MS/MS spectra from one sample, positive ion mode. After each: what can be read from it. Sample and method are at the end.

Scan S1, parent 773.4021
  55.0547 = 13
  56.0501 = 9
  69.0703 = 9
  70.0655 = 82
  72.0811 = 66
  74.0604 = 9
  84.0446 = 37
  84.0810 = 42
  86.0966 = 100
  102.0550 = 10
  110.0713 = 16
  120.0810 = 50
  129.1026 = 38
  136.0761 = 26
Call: By mass alone: 136.0761 C8H10NO+, 129.1026 C6H13N2O+, 120.0810 C8H10N+, 110.0713 C5H8N3+, 102.0550 C4H8NO2+, 86.0966 C5H12N+, 84.0810 C5H10N+, 84.0446 C4H6NO+, 74.0604 C3H8NO+, 72.0811 C4H10N+, 70.0655 C4H8N+, 69.0703 C5H9+, 56.0501 C3H6N+, 55.0547 C4H7+. RT = 283 s

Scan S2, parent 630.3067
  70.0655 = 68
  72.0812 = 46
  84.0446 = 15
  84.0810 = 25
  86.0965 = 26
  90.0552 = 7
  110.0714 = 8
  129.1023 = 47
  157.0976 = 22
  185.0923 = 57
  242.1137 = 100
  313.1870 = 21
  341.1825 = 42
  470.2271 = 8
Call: By mass alone: 157.0976 C7H13N2O2+, 129.1023 C6H13N2O+, 110.0714 C5H8N3+, 90.0552 C3H8NO2+, 86.0965 C5H12N+, 84.0810 C5H10N+, 84.0446 C4H6NO+, 72.0812 C4H10N+, 70.0655 C4H8N+. RT = 139 s

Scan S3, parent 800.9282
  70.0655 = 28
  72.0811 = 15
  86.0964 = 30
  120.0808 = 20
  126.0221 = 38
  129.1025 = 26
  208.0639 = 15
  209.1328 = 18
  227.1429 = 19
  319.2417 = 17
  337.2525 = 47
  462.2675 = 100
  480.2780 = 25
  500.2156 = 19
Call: By mass alone: 129.1025 C6H13N2O+, 120.0808 C8H10N+, 86.0964 C5H12N+, 72.0811 C4H10N+, 70.0655 C4H8N+. RT = 247 s

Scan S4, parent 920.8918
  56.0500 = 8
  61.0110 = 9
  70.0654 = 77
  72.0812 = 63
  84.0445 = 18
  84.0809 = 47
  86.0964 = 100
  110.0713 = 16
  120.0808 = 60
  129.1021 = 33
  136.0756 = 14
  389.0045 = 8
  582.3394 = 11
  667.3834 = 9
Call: By mass alone: 136.0756 C8H10NO+, 129.1021 C6H13N2O+, 120.0808 C8H10N+, 110.0713 C5H8N3+, 86.0964 C5H12N+, 84.0809 C5H10N+, 84.0445 C4H6NO+, 72.0812 C4H10N+, 70.0654 C4H8N+, 56.0500 C3H6N+. RT = 343 s

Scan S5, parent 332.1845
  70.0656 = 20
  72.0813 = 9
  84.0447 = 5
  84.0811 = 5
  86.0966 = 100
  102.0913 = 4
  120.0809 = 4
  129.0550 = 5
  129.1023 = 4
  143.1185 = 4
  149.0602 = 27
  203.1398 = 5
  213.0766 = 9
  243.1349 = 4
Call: By mass alone: 86.0966 C5H12N+, 84.0811 C5H10N+, 84.0447 C4H6NO+, 72.0813 C4H10N+, 70.0656 C4H8N+. RT = 46 s

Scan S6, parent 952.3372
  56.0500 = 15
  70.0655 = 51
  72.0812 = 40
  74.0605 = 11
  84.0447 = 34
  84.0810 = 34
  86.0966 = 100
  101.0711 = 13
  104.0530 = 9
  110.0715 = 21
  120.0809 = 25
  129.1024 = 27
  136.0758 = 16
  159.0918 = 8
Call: By mass alone: 159.0918 C10H11N2+, 136.0758 C8H10NO+, 129.1024 C6H13N2O+, 120.0809 C8H10N+, 110.0715 C5H8N3+, 101.0711 C4H9N2O+, 86.0966 C5H12N+, 84.0810 C5H10N+, 84.0447 C4H6NO+, 74.0605 C3H8NO+, 72.0812 C4H10N+, 70.0655 C4H8N+, 56.0500 C3H6N+. RT = 288 s

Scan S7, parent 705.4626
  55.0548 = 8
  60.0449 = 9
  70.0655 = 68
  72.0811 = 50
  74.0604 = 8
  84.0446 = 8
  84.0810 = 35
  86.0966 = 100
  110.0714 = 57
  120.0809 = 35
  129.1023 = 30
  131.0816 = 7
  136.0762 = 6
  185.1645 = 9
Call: By mass alone: 136.0762 C8H10NO+, 131.0816 C5H11N2O2+, 129.1023 C6H13N2O+, 120.0809 C8H10N+, 110.0714 C5H8N3+, 86.0966 C5H12N+, 84.0810 C5H10N+, 84.0446 C4H6NO+, 74.0604 C3H8NO+, 72.0811 C4H10N+, 70.0655 C4H8N+, 60.0449 C2H6NO+, 55.0548 C4H7+. RT = 262 s

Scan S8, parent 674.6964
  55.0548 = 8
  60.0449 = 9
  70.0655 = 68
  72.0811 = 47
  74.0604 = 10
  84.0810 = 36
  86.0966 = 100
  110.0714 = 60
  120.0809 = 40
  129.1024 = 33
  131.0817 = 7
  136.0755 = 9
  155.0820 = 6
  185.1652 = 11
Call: By mass alone: 155.0820 C7H11N2O2+, 136.0755 C8H10NO+, 131.0817 C5H11N2O2+, 129.1024 C6H13N2O+, 120.0809 C8H10N+, 110.0714 C5H8N3+, 86.0966 C5H12N+, 84.0810 C5H10N+, 74.0604 C3H8NO+, 72.0811 C4H10N+, 70.0655 C4H8N+, 60.0449 C2H6NO+, 55.0548 C4H7+. RT = 261 s

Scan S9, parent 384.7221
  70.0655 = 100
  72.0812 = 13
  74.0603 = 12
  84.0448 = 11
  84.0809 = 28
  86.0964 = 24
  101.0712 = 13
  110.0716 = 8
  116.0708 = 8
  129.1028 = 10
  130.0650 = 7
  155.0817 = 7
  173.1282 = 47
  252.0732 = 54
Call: By mass alone: 155.0817 C7H11N2O2+, 130.0650 C9H8N+, 129.1028 C6H13N2O+, 116.0708 C5H10NO2+, 110.0716 C5H8N3+, 101.0712 C4H9N2O+, 86.0964 C5H12N+, 84.0809 C5H10N+, 84.0448 C4H6NO+, 74.0603 C3H8NO+, 72.0812 C4H10N+, 70.0655 C4H8N+. RT = 55 s

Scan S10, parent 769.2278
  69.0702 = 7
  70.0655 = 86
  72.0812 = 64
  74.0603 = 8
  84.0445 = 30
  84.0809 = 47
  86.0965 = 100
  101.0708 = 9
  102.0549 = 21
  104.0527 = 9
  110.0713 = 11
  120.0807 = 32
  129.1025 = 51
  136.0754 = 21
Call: By mass alone: 129.1025 C6H13N2O+, 120.0807 C8H10N+, 110.0713 C5H8N3+, 102.0549 C4H8NO2+, 101.0708 C4H9N2O+, 86.0965 C5H12N+, 84.0809 C5H10N+, 84.0445 C4H6NO+, 74.0603 C3H8NO+, 72.0812 C4H10N+, 70.0655 C4H8N+, 69.0702 C5H9+. RT = 317 s

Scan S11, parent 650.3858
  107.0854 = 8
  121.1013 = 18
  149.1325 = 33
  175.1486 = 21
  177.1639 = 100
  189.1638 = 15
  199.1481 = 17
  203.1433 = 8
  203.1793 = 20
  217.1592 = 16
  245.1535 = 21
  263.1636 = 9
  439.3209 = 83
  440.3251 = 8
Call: By mass alone: 149.1325 C11H17+, 121.1013 C9H13+, 107.0854 C8H11+. RT = 359 s

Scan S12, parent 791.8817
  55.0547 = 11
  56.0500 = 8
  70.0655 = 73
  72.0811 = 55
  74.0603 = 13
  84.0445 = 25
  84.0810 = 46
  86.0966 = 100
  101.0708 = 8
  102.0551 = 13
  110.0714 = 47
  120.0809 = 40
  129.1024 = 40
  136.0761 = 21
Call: By mass alone: 136.0761 C8H10NO+, 129.1024 C6H13N2O+, 120.0809 C8H10N+, 110.0714 C5H8N3+, 102.0551 C4H8NO2+, 101.0708 C4H9N2O+, 86.0966 C5H12N+, 84.0810 C5H10N+, 84.0445 C4H6NO+, 74.0603 C3H8NO+, 72.0811 C4H10N+, 70.0655 C4H8N+, 56.0500 C3H6N+, 55.0547 C4H7+. RT = 265 s

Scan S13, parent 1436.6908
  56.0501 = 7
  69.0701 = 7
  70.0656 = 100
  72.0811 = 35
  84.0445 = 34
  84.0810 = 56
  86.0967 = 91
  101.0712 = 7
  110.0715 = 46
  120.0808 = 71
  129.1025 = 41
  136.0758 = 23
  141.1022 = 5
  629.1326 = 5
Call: By mass alone: 141.1022 C7H13N2O+, 136.0758 C8H10NO+, 129.1025 C6H13N2O+, 120.0808 C8H10N+, 110.0715 C5H8N3+, 101.0712 C4H9N2O+, 86.0967 C5H12N+, 84.0810 C5H10N+, 84.0445 C4H6NO+, 72.0811 C4H10N+, 70.0656 C4H8N+, 69.0701 C5H9+, 56.0501 C3H6N+. RT = 271 s

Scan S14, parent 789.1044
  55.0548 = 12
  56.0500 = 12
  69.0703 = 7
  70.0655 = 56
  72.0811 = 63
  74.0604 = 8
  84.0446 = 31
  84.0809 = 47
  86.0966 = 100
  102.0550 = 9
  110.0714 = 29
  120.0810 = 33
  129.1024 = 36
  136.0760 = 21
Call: By mass alone: 136.0760 C8H10NO+, 129.1024 C6H13N2O+, 120.0810 C8H10N+, 110.0714 C5H8N3+, 102.0550 C4H8NO2+, 86.0966 C5H12N+, 84.0809 C5H10N+, 84.0446 C4H6NO+, 74.0604 C3H8NO+, 72.0811 C4H10N+, 70.0655 C4H8N+, 69.0703 C5H9+, 56.0500 C3H6N+, 55.0548 C4H7+. RT = 274 s

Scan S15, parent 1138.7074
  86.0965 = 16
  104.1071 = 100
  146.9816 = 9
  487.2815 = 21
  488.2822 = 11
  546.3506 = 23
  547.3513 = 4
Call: By mass alone: 104.1071 C5H14NO+, 86.0965 C5H12N+. RT = 414 s

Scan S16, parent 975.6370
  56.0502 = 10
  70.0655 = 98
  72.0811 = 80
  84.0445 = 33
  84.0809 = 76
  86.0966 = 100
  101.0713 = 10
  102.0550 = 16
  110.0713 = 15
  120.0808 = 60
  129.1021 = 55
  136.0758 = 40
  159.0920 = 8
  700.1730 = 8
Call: By mass alone: 159.0920 C10H11N2+, 136.0758 C8H10NO+, 129.1021 C6H13N2O+, 120.0808 C8H10N+, 110.0713 C5H8N3+, 102.0550 C4H8NO2+, 101.0713 C4H9N2O+, 86.0966 C5H12N+, 84.0809 C5H10N+, 84.0445 C4H6NO+, 72.0811 C4H10N+, 70.0655 C4H8N+, 56.0502 C3H6N+. RT = 255 s

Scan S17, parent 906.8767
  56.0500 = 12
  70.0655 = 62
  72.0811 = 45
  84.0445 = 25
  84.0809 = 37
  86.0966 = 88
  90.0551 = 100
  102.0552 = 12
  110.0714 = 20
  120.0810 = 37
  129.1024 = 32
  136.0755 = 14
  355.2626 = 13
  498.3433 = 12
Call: By mass alone: 129.1024 C6H13N2O+, 120.0810 C8H10N+, 110.0714 C5H8N3+, 102.0552 C4H8NO2+, 90.0551 C3H8NO2+, 86.0966 C5H12N+, 84.0809 C5H10N+, 84.0445 C4H6NO+, 72.0811 C4H10N+, 70.0655 C4H8N+, 56.0500 C3H6N+. RT = 295 s

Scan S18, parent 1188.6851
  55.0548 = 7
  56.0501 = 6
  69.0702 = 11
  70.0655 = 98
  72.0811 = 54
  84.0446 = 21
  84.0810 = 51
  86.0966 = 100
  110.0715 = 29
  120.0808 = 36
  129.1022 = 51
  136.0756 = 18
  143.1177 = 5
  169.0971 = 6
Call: By mass alone: 169.0971 C8H13N2O2+, 143.1177 C7H15N2O+, 136.0756 C8H10NO+, 129.1022 C6H13N2O+, 120.0808 C8H10N+, 110.0715 C5H8N3+, 86.0966 C5H12N+, 84.0810 C5H10N+, 84.0446 C4H6NO+, 72.0811 C4H10N+, 70.0655 C4H8N+, 69.0702 C5H9+, 56.0501 C3H6N+, 55.0548 C4H7+. RT = 277 s

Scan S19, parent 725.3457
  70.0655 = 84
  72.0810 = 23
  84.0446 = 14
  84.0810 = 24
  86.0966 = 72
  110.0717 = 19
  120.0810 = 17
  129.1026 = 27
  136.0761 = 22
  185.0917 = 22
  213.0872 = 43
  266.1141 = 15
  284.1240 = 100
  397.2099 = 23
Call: By mass alone: 136.0761 C8H10NO+, 129.1026 C6H13N2O+, 120.0810 C8H10N+, 110.0717 C5H8N3+, 86.0966 C5H12N+, 84.0810 C5H10N+, 84.0446 C4H6NO+, 72.0810 C4H10N+, 70.0655 C4H8N+. Candidate ion formulas, none certain: C30H53N4O16+ (100% of fragment height). RT = 206 s

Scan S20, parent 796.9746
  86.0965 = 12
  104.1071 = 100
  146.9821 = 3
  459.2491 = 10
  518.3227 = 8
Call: By mass alone: 104.1071 C5H14NO+, 86.0965 C5H12N+. RT = 375 s

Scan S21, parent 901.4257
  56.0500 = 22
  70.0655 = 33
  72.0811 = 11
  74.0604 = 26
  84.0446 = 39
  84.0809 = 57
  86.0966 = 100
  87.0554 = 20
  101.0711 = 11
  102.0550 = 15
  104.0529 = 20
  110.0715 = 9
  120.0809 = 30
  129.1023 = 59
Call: By mass alone: 129.1023 C6H13N2O+, 120.0809 C8H10N+, 110.0715 C5H8N3+, 102.0550 C4H8NO2+, 101.0711 C4H9N2O+, 87.0554 C3H7N2O+, 86.0966 C5H12N+, 84.0809 C5H10N+, 84.0446 C4H6NO+, 74.0604 C3H8NO+, 72.0811 C4H10N+, 70.0655 C4H8N+, 56.0500 C3H6N+. RT = 241 s

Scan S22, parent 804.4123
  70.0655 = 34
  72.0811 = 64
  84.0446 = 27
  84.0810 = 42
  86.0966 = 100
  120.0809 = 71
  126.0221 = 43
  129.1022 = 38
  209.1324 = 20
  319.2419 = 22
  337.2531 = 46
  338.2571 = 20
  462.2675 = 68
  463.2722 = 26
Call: By mass alone: 129.1022 C6H13N2O+, 120.0809 C8H10N+, 86.0966 C5H12N+, 84.0810 C5H10N+, 84.0446 C4H6NO+, 72.0811 C4H10N+, 70.0655 C4H8N+. RT = 248 s

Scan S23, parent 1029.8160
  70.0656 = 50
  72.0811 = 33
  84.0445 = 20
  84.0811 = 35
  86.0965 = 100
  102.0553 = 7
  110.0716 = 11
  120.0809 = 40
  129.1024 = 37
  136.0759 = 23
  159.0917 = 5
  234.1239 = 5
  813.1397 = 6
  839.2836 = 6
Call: By mass alone: 159.0917 C10H11N2+, 136.0759 C8H10NO+, 129.1024 C6H13N2O+, 120.0809 C8H10N+, 110.0716 C5H8N3+, 102.0553 C4H8NO2+, 86.0965 C5H12N+, 84.0811 C5H10N+, 84.0445 C4H6NO+, 72.0811 C4H10N+, 70.0656 C4H8N+. RT = 322 s
